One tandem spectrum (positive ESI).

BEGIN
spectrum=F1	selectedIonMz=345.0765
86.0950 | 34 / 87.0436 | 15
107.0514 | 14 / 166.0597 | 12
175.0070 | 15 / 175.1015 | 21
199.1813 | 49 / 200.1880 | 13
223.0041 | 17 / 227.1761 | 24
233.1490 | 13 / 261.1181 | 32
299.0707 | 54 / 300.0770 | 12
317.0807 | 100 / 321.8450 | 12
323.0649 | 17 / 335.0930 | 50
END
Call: Losses from the precursor: CO to 317.0807, CH2O2 to 299.0707. Small ions: 87.0436 C4H7O2+, 86.0950 C5H12N+. Often a marker: 86.0950 (leucine or isoleucine immonium); isomers are possible. RT = 94 s

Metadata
Source given for the study: Homo sapiens
Mass spectrometer: maXis
Study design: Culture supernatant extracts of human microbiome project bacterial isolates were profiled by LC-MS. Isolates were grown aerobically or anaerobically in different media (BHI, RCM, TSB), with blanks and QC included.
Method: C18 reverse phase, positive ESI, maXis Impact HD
Medium: reinforced clostridial medium
Material: culture supernatant
Extract: SPE, 100% methanol elution
Setting: aerobic
Project: HMP cultures full set
Keywords: bacteria, cultures, gut
